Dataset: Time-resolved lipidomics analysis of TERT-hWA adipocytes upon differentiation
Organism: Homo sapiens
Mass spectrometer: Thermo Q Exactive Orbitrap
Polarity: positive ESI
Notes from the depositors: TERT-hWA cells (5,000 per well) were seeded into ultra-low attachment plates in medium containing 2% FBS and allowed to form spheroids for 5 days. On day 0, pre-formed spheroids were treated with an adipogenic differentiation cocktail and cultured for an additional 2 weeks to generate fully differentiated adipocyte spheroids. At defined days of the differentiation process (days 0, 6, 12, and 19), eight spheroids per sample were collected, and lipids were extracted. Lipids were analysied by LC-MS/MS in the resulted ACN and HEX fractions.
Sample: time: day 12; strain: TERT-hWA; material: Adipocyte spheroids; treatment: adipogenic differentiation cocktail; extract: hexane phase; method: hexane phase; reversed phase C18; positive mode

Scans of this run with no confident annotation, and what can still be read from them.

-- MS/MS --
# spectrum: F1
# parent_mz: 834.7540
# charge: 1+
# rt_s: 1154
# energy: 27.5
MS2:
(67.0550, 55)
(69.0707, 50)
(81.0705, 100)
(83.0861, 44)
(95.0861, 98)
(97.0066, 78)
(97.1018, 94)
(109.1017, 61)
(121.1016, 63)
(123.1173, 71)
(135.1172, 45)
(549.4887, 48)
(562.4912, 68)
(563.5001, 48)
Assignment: C52H100NO6+; most likely C52H96O6 as [M+NH4]+. No structure assigned. Likely class: Glycerolipids.
Peak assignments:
67.0550 C5H7+
69.0707 C5H9+
81.0705 C6H9+
83.0861 C6H11+
95.0861 C7H11+
97.1018 C7H13+
109.1017 C8H13+
121.1016 C9H13+
123.1173 C9H15+
135.1172 C10H15+
549.4887 C35H65O4+

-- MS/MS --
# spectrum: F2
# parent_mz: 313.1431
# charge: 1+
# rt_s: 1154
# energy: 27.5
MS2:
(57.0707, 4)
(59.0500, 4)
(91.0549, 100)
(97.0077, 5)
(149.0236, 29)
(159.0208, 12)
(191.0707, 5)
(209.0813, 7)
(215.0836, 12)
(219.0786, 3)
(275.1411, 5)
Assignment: Likely Benzyl butyl phthalate, CCCCOC(=O)c1ccccc1C(=O)OCc1ccccc1 or a close isomer (C19H20O4, [M+H]+). Likely class: Benzene and substituted derivatives.
Structure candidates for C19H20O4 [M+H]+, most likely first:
0.83 Benzyl butyl phthalate, CCCCOC(=O)c1ccccc1C(=O)OCc1ccccc1
0.17 something else
Peak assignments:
57.0707 C4H9+
91.0549 C7H7+
149.0236 C8H5O3+ loss of C11H16O
191.0707 C11H11O3+ loss of C8H10O
209.0813 C11H13O4+ loss of C8H8

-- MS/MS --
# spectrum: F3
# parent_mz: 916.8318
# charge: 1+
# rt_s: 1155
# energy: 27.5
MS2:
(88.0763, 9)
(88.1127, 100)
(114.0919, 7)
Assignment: Ion formula probably C58H110NO6+.

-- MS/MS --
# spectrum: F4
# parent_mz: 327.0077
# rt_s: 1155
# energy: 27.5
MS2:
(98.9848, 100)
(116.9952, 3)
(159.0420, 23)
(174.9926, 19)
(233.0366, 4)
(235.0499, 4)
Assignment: Ion formula probably C9H19Cl3O4P+.

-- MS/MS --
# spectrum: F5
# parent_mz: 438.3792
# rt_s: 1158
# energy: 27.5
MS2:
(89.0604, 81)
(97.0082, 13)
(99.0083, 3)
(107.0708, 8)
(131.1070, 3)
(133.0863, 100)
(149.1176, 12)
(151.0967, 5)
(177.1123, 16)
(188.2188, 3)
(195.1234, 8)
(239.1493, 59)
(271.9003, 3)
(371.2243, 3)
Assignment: C23H52NO6+; most likely C23H48O6 as [M+NH4]+. No structure assigned. Likely class: Organooxygen compounds.
Structure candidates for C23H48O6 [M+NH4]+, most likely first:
0.13 2-[2-[2-[2-(2-tridecoxyethoxy)ethoxy]ethoxy]ethoxy]ethanol, CCCCCCCCCCCCCOCCOCCOCCOCCOCCO
0.08 CCCCCCCCCCCC(C)OCCOCCOCCOCCOCCO (in silico)
0.03 CCCCCCCC(CCCCC)OCCOCCOCCOCCOCCO
0.76 something else
Peak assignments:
107.0708 C4H11O3+
149.1176 C7H17O3+
151.0967 C6H15O4+
195.1234 C8H19O5+
239.1493 C10H23O6+ loss of C13H29N

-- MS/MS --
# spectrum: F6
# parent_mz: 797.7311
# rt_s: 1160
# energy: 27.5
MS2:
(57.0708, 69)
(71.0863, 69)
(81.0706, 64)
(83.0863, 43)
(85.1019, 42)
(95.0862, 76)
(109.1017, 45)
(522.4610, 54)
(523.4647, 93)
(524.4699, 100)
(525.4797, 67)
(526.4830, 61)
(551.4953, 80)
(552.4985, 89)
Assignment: Ion formula probably C48H97N2O6+. Another ion of the same compound would help confirm this.
Peak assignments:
57.0708 C4H9+
71.0863 C5H11+
81.0706 C6H9+
83.0863 C6H11+
85.1019 C6H13+
95.0862 C7H11+
109.1017 C8H13+
524.4699 C32H62NO4+

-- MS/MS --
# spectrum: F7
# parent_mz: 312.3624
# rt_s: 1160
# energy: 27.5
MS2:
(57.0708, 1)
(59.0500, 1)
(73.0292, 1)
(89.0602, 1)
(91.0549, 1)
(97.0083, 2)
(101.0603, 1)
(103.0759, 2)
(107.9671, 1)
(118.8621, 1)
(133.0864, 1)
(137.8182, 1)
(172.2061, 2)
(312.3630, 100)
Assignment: Ion formula probably C21H46N+. This scan alone may not settle the call.

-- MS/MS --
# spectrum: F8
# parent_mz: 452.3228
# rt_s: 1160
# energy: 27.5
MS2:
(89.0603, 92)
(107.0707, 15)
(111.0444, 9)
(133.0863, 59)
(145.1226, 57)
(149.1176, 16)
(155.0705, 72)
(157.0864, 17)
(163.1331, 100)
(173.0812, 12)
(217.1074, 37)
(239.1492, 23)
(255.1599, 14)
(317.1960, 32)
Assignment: [M+NH4]+ of C22H42O8, probably Bis[2-(2-butoxyethoxy)ethyl] hexandioate, CCCCOCCOCCOC(=O)CCCCC(=O)OCCOCCOCCCC.
Structure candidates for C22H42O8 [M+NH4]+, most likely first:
0.72 Bis[2-(2-butoxyethoxy)ethyl] hexandioate, CCCCOCCOCCOC(=O)CCCCC(=O)OCCOCCOCCCC
0.28 something else
Peak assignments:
89.0603 C4H9O2+
107.0707 C4H11O3+
111.0444 C6H7O2+
133.0863 C6H13O3+
145.1226 C8H17O2+
149.1176 C7H17O3+
155.0705 C8H11O3+
157.0864 C8H13O3+
163.1331 C8H19O3+
173.0812 C8H13O4+
217.1074 C10H17O5+
239.1492 C10H23O6+

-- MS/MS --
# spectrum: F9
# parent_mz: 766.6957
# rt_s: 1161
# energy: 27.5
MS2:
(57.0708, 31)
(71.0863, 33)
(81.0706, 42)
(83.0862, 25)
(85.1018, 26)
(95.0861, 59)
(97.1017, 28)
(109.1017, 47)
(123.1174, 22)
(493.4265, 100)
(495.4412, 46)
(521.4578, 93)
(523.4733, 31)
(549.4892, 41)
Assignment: Ion formula probably C47H92NO6+. This scan alone may not settle the call.
Peak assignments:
57.0708 C4H9+
71.0863 C5H11+
81.0706 C6H9+
83.0862 C6H11+
85.1018 C6H13+
95.0861 C7H11+
97.1017 C7H13+
109.1017 C8H13+
123.1174 C9H15+
493.4265 C31H57O4+
495.4412 C31H59O4+
521.4578 C33H61O4+
523.4733 C33H63O4+
549.4892 C35H65O4+

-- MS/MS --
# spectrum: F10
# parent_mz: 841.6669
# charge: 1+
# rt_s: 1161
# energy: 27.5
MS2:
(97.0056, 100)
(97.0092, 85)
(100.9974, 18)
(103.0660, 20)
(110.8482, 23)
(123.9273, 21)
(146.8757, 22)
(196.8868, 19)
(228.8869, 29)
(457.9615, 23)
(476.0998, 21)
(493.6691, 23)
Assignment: Ion formula C51H94KO6+; adduct and structure open. Another ion of the same compound would help confirm this. Some main peaks are unassigned, so the spectrum may be mixed.

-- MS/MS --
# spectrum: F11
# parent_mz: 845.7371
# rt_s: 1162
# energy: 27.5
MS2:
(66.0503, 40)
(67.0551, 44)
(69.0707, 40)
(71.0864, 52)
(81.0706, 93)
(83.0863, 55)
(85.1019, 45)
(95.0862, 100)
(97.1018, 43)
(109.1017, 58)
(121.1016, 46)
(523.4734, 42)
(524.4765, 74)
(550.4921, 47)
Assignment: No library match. No confident formula. By mass alone: 121.1016 C9H13+, 109.1017 C8H13+, 97.1018 C7H13+, 95.0862 C7H11+, 85.1019 C6H13+, 83.0863 C6H11+, 81.0706 C6H9+, 71.0864 C5H11+, 69.0707 C5H9+, 67.0551 C5H7+.

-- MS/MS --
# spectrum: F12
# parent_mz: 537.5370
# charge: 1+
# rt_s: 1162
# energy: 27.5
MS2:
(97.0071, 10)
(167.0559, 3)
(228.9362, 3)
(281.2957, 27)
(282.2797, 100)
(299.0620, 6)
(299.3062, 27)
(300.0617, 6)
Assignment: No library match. Tentative formulas, best first: C34H69N2O2+ 0.44.

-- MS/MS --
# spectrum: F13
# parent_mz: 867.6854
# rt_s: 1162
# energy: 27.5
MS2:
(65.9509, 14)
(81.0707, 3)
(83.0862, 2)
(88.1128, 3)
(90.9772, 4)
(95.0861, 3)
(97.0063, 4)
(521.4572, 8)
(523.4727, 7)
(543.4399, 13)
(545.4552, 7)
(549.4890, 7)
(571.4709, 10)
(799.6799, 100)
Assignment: Ion formula C53H96KO6+; adduct and structure open. Another ion of the same compound would help confirm this.

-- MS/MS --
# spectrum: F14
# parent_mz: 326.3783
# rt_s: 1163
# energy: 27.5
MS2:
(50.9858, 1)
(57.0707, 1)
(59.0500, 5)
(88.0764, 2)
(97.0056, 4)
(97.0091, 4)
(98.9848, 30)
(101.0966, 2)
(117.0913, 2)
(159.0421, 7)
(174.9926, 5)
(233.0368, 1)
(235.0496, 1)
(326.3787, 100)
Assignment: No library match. No confident formula. By mass alone: 101.0966 C6H13O+, 88.0764 C4H10NO+, 59.0500 C3H7O+.

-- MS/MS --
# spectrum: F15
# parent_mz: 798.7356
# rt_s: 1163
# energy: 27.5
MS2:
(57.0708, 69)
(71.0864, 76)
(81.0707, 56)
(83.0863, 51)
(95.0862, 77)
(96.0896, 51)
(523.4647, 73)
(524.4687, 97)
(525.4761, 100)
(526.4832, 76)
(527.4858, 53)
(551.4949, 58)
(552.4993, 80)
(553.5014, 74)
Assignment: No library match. No confident formula. By mass alone: 95.0862 C7H11+, 83.0863 C6H11+, 81.0707 C6H9+, 71.0864 C5H11+, 57.0708 C4H9+.

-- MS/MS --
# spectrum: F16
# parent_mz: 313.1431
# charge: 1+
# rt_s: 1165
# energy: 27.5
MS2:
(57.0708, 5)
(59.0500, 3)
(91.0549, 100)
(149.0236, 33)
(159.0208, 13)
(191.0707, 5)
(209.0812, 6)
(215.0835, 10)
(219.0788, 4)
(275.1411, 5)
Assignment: Likely Benzyl butyl phthalate, CCCCOC(=O)c1ccccc1C(=O)OCc1ccccc1 or a close isomer (C19H20O4, [M+H]+). Likely class: Benzene and substituted derivatives.
Structure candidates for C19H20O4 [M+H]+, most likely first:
0.83 Benzyl butyl phthalate, CCCCOC(=O)c1ccccc1C(=O)OCc1ccccc1
0.17 something else
Peak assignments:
57.0708 C4H9+
91.0549 C7H7+
149.0236 C8H5O3+ loss of C11H16O
191.0707 C11H11O3+ loss of C8H10O
209.0812 C11H13O4+ loss of C8H8

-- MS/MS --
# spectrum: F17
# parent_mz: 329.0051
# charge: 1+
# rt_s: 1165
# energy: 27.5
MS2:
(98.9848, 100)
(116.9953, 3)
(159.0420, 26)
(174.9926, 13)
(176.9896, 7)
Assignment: Ion formula probably C9H19Cl3O4P+. The selected precursor is its M+2 isotope peak.

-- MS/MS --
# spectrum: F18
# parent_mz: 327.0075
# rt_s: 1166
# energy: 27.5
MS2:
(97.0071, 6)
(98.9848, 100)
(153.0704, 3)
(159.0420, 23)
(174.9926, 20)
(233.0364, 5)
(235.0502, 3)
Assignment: Ion formula probably C9H19Cl3O4P+.

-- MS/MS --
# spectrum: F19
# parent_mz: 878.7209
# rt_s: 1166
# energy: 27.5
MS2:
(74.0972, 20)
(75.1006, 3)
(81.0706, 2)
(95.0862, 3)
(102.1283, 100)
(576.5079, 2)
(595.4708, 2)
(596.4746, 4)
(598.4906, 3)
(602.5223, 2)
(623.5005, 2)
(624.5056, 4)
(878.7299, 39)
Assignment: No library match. No confident formula. By mass alone: 102.1283 C6H16N+, 74.0972 C4H12N+. The spectrum may be mixed.

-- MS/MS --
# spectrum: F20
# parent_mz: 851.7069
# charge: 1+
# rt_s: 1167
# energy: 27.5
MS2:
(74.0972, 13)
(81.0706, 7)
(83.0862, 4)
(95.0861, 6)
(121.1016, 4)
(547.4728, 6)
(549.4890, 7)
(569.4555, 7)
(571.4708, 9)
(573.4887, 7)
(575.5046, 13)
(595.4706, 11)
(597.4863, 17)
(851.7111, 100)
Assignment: C53H96NaO6+; most likely C53H96O6 as [M+Na]+. No structure assigned. Likely class: Glycerolipids.
Peak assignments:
81.0706 C6H9+
83.0862 C6H11+
95.0861 C7H11+
121.1016 C9H13+
569.4555 C35H62NaO4+
571.4708 C35H64NaO4+
595.4706 C37H64NaO4+
597.4863 C37H66NaO4+
851.7111 precursor

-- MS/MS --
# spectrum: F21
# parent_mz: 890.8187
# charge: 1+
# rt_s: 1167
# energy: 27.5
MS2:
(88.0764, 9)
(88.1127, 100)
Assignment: Ion formula probably C56H108NO6+.

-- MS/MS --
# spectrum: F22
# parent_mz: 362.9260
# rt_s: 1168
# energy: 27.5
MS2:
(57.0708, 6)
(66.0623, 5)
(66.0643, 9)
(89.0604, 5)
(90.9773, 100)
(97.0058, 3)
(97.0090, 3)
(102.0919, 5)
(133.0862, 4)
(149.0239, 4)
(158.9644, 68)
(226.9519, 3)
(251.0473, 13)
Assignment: Probably not a sample metabolite as such: salt cluster ion, C5H5O10Na6+.

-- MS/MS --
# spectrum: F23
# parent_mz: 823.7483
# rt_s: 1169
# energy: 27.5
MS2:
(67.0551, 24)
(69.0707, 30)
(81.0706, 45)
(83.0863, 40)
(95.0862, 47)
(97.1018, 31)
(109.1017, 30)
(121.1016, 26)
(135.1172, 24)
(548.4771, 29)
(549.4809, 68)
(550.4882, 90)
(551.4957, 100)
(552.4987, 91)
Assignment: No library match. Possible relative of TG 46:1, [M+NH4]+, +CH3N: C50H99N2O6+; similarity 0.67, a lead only. No confident formula. By mass alone: 135.1172 C10H15+, 121.1016 C9H13+, 109.1017 C8H13+, 97.1018 C7H13+, 95.0862 C7H11+, 83.0863 C6H11+, 81.0706 C6H9+, 69.0707 C5H9+, 67.0551 C5H7+.

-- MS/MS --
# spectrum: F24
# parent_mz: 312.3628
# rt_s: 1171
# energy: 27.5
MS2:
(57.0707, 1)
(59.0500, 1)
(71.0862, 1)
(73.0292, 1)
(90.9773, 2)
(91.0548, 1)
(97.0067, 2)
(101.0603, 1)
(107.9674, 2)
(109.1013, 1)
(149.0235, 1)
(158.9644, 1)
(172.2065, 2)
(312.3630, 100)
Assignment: Ion formula probably C21H46N+. This scan alone may not settle the call.

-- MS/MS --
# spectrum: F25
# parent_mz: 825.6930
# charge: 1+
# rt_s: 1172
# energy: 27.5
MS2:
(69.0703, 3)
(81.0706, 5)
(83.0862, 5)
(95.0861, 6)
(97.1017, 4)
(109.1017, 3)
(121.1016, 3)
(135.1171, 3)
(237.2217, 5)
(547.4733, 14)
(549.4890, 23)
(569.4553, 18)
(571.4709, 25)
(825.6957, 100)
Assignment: Ion formula probably C51H94NaO6+.
Peak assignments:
69.0703 C5H9+
81.0706 C6H9+
83.0862 C6H11+
95.0861 C7H11+
97.1017 C7H13+
109.1017 C8H13+
121.1016 C9H13+
135.1171 C10H15+
237.2217 C16H29O+
569.4553 C35H62NaO4+
571.4709 C35H64NaO4+
825.6957 precursor

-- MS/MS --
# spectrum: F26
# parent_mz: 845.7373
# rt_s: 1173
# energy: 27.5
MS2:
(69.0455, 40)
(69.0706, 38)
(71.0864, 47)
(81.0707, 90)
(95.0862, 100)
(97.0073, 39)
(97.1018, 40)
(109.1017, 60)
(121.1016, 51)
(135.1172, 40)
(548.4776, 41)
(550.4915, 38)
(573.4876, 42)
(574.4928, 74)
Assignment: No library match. No confident formula. By mass alone: 135.1172 C10H15+, 121.1016 C9H13+, 109.1017 C8H13+, 97.1018 C7H13+, 95.0862 C7H11+, 81.0707 C6H9+, 71.0864 C5H11+, 69.0706 C5H9+, 69.0455 C3H5N2+.

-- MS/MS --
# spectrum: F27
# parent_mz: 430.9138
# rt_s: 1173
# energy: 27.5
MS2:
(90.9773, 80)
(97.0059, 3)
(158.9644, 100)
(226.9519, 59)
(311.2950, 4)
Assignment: Probably not a sample metabolite as such: salt cluster ion, C6H6O12Na7+.

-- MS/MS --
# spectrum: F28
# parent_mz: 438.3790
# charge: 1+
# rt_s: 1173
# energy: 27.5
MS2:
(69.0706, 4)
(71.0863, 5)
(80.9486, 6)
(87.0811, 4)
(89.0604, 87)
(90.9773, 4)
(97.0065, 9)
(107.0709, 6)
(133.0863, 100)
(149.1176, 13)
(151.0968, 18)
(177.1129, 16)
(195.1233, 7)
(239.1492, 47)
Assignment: C23H52NO6+; most likely C23H48O6 as [M+NH4]+. No structure assigned.
Structure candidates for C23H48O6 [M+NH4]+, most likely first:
0.13 2-[2-[2-[2-(2-tridecoxyethoxy)ethoxy]ethoxy]ethoxy]ethanol, CCCCCCCCCCCCCOCCOCCOCCOCCOCCO
0.08 CCCCCCCCCCCC(C)OCCOCCOCCOCCOCCO (in silico)
0.03 CCCCCCCC(CCCCC)OCCOCCOCCOCCOCCO
0.76 something else
Peak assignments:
71.0863 C5H11+
87.0811 C5H11O+
107.0709 C4H11O3+
149.1176 C7H17O3+
151.0968 C6H15O4+
195.1233 C8H19O5+
239.1492 C10H23O6+ loss of C13H29N

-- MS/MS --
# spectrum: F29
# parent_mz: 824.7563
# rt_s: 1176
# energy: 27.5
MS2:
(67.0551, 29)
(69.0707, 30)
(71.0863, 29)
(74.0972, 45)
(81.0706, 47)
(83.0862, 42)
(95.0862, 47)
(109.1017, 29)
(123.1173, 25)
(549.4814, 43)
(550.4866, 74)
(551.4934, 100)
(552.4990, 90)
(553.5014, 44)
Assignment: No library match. No confident formula. By mass alone: 123.1173 C9H15+, 109.1017 C8H13+, 95.0862 C7H11+, 83.0862 C6H11+, 81.0706 C6H9+, 74.0972 C4H12N+, 71.0863 C5H11+, 69.0707 C5H9+, 67.0551 C5H7+.
